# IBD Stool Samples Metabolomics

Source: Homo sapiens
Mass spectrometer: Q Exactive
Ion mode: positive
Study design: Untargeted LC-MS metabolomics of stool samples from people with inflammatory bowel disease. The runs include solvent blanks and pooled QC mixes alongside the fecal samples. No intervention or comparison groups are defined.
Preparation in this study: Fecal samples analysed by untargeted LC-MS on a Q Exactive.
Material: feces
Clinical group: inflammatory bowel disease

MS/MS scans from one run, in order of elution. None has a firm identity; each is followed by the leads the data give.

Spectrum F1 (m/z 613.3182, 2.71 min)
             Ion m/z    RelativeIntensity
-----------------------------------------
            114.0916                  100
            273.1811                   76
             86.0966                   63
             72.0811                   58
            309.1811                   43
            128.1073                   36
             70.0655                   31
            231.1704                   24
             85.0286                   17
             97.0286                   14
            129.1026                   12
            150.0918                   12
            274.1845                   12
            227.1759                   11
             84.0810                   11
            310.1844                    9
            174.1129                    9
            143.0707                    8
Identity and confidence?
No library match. Formula candidates: C26H49N2O14+ 0.38. By mass alone: 174.1129 C8H16NO3+, 150.0918 C9H12NO+, 143.0707 C7H11O3+, 129.1026 C6H13N2O+, 128.1073 C7H14NO+, 114.0916 C6H12NO+, 97.0286 C5H5O2+, 86.0966 C5H12N+, 85.0286 C4H5O2+, 84.0810 C5H10N+, 72.0811 C4H10N+, 70.0655 C4H8N+. Commonly read as 86.0966 (leucine or isoleucine immonium), 70.0655 (proline immonium), though other structures fit.

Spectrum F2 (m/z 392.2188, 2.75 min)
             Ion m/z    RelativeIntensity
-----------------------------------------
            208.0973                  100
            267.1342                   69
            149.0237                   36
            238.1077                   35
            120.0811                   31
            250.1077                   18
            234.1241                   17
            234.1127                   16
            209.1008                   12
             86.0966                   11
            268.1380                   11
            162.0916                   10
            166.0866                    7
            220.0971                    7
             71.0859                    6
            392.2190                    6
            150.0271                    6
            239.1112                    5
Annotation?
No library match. Formula candidates: C20H30N3O5+ 0.49. By mass alone: 166.0866 C9H12NO2+, 120.0811 C8H10N+, 86.0966 C5H12N+, 71.0859 C5H11+. Commonly read as 120.0811 (phenylalanine immonium), though other structures fit.

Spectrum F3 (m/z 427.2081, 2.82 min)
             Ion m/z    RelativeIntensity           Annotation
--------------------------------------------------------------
            162.0915                  100          C10H12NO+
            120.0811                   58            C8H10N+
            307.1655                   46 C16H23N2O4+ loss of C4H8O4
            265.1549                   19 C14H21N2O3+ loss of C6H10O5
             86.0966                   14            C5H12N+
            343.1658                   13 C19H23N2O4+ loss of CH8O4
             70.0655                   11             C4H8N+
            134.0969                   11            C9H12N+
            163.0948                   11
            144.0813                    9           C10H10N+
            308.1692                    8
             72.0811                    8            C4H10N+
            123.0444                    7            C7H7O2+
            309.1783                    6
            149.0599                    6            C9H9O2+
             84.0809                    6            C5H10N+
            107.0494                    6             C7H7O+
            121.0844                    5
Which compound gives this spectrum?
Tentative composition C20H31N2O8+. Estimated probability 0.51.

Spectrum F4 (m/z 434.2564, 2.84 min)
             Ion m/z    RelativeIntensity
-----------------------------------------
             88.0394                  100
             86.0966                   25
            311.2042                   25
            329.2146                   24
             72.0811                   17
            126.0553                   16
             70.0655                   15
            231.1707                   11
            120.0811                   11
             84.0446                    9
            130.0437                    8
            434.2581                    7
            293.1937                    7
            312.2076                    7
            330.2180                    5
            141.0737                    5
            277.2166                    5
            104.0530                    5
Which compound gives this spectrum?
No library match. Formula: undetermined. By mass alone: 126.0553 C6H8NO2+, 120.0811 C8H10N+, 88.0394 C3H6NO2+, 86.0966 C5H12N+, 84.0446 C4H6NO+, 72.0811 C4H10N+, 70.0655 C4H8N+. Commonly read as 86.0966 (leucine or isoleucine immonium), though other structures fit.

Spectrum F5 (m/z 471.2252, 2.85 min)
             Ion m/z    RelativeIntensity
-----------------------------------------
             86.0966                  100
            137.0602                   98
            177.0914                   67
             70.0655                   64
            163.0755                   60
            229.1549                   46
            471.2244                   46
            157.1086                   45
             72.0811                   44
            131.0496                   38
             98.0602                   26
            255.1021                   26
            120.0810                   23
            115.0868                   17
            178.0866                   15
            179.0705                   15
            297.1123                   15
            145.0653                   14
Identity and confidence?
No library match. Formula: undetermined. By mass alone: 157.1086 C6H13N4O+, 137.0602 C8H9O2+, 120.0810 C8H10N+, 115.0868 C5H11N2O+, 98.0602 C5H8NO+, 86.0966 C5H12N+, 72.0811 C4H10N+, 70.0655 C4H8N+. Commonly read as 120.0810 (phenylalanine immonium), 86.0966 (leucine or isoleucine immonium), 70.0655 (proline immonium), though other structures fit.

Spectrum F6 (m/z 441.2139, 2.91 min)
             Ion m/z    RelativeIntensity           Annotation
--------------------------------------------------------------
            441.2136                  100 C23H29N4O5+ precursor
             98.0602                   68            C5H8NO+
             86.0966                   54            C5H12N+
             70.0655                   43             C4H8N+
             72.0811                   37            C4H10N+
            225.0912                   33          C15H13O2+
            120.0811                   30            C8H10N+
             97.0762                   28            C5H9N2+
            157.1086                   25          C6H13N4O+
            136.0762                   23           C8H10NO+
            115.0869                   18          C5H11N2O+
            267.1020                   18 C17H15O3+ loss of C6H14N4O2
            185.1652                   17         C10H21N2O+
            285.1125                   17 C17H17O4+ loss of C6H12N4O
            166.0864                   15          C9H12NO2+
            213.1601                   14        C11H21N2O2+
            114.1029                   11           C5H12N3+
            116.0709                   11          C5H10NO2+
Identity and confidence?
Ion C23H29N4O5+, likely [M+H]+ of C23H28N4O5; structure open. Estimated probability 0.73.
Ranked candidates for C23H28N4O5 [M+H]+: N=C(N)NCCCCNC(=O)C1c2cc(CCC(=O)O)ccc2OC1c1ccc(O)cc1 (in silico) 13%; N=C(N)NCCCCNC(=O)C1C(c2ccc(O)cc2)C(C(=O)O)C1c1ccc(O)cc1 (in silico) 3%; other 84%

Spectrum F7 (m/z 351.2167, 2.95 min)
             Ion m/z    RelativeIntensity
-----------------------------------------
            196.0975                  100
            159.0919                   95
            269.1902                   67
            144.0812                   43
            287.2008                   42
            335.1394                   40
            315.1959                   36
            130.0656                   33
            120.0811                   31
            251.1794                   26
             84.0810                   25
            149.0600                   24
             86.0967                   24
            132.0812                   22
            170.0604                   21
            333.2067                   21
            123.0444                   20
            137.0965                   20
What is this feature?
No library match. Formula: undetermined. Losses from the precursor: H2O to 333.2067, 2 H2O to 315.1959, CH2O2 + H2O to 287.2008. By mass alone: 159.0919 C10H11N2+, 144.0812 C10H10N+, 137.0965 C9H13O+, 132.0812 C9H10N+, 130.0656 C9H8N+, 123.0444 C7H7O2+, 120.0811 C8H10N+, 86.0967 C5H12N+, 84.0810 C5H10N+. Commonly read as 159.0919 (tryptophan immonium), 130.0656 (indole methylene), 120.0811 (phenylalanine immonium), though other structures fit.

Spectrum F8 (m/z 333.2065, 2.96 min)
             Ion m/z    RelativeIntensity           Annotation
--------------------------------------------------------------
            255.0655                  100
            269.1903                   76 C19H25O+ loss of CH2O2 + H2O
            287.2009                   56 C19H27O2+ loss of CH2O2
            315.1958                   48 C20H27O3+ loss of H2O
            208.0974                   35
            241.1953                   24 C18H25+ loss of C2H4O4
            251.1795                   23 C19H23+ loss of CH6O4
            137.0966                   20 C9H13O+ loss of C11H16O3
            259.2060                   18 C18H27O+ loss of C2H2O3
            270.1936                   15
            333.2065                   14 C20H29O4+ precursor
            288.2039                   11
            109.1014                   11             C8H13+
            297.1851                   10 C20H25O2+ loss of 2 H2O
            316.1993                   10
             95.0858                    9             C7H11+
             81.0701                    8              C6H9+
            211.1486                    8 C16H19+ loss of C4H10O4
What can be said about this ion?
Ion C20H29O4+, likely [M+H]+ of C20H28O4; structure open. Estimated probability 0.84.
